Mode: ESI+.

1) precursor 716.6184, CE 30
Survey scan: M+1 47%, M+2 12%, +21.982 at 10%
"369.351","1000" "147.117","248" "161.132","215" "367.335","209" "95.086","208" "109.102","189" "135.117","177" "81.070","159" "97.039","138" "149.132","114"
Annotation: Small ions: 135.117 C10H15+, 109.102 C8H13+, 95.086 C7H11+, 81.070 C6H9+. Eluted at 984 s.

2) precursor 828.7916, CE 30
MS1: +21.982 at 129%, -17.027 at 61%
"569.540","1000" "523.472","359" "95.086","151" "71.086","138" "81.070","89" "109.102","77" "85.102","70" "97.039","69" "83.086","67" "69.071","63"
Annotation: Small ions: 109.102 C8H13+, 95.086 C7H11+, 85.102 C6H13+, 83.086 C6H11+, 81.070 C6H9+, 69.071 C5H9+. Eluted at 994 s.

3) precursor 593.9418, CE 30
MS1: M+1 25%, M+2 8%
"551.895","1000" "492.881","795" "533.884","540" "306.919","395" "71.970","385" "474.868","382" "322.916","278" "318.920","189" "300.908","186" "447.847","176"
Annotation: Reads as inorganic or metal-containing ion. Estimated probability 0.80. Eluted at 997 s.

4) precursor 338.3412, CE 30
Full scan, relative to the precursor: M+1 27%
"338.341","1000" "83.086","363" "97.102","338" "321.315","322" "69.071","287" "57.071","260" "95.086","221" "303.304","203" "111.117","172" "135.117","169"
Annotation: Probably FA 22:1 amide, C22H43NO, as [M+H]+. Estimated probability 0.85. Eluted at 990 s.
Peaks: m/z 338.341 C22H44NO+ (precursor); m/z 321.315 C22H41O+ loss of NH3; m/z 135.117 C10H15+; m/z 111.117 C8H15+; m/z 97.102 C7H13+; m/z 95.086 C7H11+; m/z 83.086 C6H11+; m/z 69.071 C5H9+; m/z 57.071 C4H9+

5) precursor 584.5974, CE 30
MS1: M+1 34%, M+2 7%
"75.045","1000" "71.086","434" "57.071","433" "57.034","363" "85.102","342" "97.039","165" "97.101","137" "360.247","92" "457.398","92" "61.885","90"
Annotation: Tentative composition C37H78NO3+. This ion alone may not settle the call. Estimated probability 0.75. Eluted at 994 s.
Peaks: m/z 97.101 C7H13+; m/z 85.102 C6H13+; m/z 75.045 C3H7O2+; m/z 71.086 C5H11+; m/z 57.071 C4H9+; m/z 57.034 C3H5O+

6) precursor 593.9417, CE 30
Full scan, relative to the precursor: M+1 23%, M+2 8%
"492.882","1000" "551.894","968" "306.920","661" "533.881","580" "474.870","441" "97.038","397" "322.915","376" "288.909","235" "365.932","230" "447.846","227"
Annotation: Reads as inorganic or metal-containing ion. Estimated probability 0.80. Eluted at 986 s.

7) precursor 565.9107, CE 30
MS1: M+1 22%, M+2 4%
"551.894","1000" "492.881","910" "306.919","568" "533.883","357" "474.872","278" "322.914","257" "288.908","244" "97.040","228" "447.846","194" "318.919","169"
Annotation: Reads as inorganic or metal-containing ion. Estimated probability 0.80. Eluted at 996 s.

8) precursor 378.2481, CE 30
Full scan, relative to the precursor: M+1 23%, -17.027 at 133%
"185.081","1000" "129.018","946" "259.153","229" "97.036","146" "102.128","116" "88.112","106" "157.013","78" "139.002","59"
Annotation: [M+NH4]+ of C18H32O7; probably Tributyl citrate, CCCCOC(=O)CC(O)(CC(=O)OCCCC)C(=O)OCCCC or a near isomer. Estimated probability 0.82. Eluted at 988 s.
Peaks: m/z 185.081 C9H13O4+; m/z 157.013 C6H5O5+; m/z 129.018 C5H5O4+
Possible structures for C18H32O7 [M+NH4]+ (probability): 39% Tributyl citrate, CCCCOC(=O)CC(O)(CC(=O)OCCCC)C(=O)OCCCC; 4% tris(2-methylpropyl) 2-hydroxypropane-1,2,3-tricarboxylate, CC(C)COC(=O)CC(O)(CC(=O)OCC(C)C)C(=O)OCC(C)C; 57% not listed

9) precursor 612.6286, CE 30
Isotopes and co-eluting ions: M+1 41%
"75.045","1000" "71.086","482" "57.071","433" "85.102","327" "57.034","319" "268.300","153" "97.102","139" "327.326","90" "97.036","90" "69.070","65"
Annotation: Small ions: 97.102 C7H13+, 85.102 C6H13+, 75.045 C3H7O2+, 69.070 C5H9+. Eluted at 995 s.

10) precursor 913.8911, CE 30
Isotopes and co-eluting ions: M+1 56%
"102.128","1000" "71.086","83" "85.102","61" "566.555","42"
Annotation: Small ions: 102.128 C6H16N+, 85.102 C6H13+. Eluted at 994 s.

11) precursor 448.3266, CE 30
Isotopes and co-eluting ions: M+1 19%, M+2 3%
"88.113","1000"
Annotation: Small ions: 88.113 C5H14N+. Tentative formulas, best first: C23H46NO7+ (score 0.86, explains 76%). Eluted at 1000 s.

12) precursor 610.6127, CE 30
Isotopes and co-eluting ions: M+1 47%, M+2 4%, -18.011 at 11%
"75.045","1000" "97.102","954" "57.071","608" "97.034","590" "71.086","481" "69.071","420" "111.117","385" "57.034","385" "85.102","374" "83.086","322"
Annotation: Small ions: 111.117 C8H15+, 97.102 C7H13+, 85.102 C6H13+, 83.086 C6H11+. Eluted at 987 s.

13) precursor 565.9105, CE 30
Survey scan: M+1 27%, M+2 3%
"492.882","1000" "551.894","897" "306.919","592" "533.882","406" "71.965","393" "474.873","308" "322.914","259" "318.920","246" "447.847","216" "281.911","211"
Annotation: Reads as inorganic or metal-containing ion. Estimated probability 0.80. Eluted at 985 s.

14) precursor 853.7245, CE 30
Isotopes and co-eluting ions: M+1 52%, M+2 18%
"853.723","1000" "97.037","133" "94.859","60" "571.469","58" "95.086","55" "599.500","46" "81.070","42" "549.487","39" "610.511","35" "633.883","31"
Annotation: Tentative composition C53H98NaO6+. This ion alone may not settle the call. Eluted at 999 s.

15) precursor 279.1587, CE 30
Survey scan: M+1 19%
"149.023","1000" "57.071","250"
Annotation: C16H23O4+; most likely C16H22O4 as [M+H]+. No structure assigned. Likely class: Benzene and substituted derivatives. Estimated probability 1.00. Eluted at 993 s.
Peaks: m/z 149.023 C8H5O3+; m/z 57.071 C4H9+
Possible structures for C16H22O4 [M+H]+ (probability): 30% Dibutyl phthalate, CCCCOC(=O)c1ccccc1C(=O)OCCCC; 11% Diisobutyl phthalate, CC(C)COC(=O)c1ccccc1C(=O)OCC(C)C; 59% not listed

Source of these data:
Sample origin: Mus musculus
Acquired on: Thermo Q Exactive Plus Orbitrap
Sample: material: Neuro2A cells; strain: N2A Piezo1 knockout cell line; time: 48 hours after transfection; method: positive ionization, reversed phase lipidomics; chromatography: Reversed phase; Agilent InfinityLab Poroshell 120 EC-C18 (100 x 3mm,2.7um)
Data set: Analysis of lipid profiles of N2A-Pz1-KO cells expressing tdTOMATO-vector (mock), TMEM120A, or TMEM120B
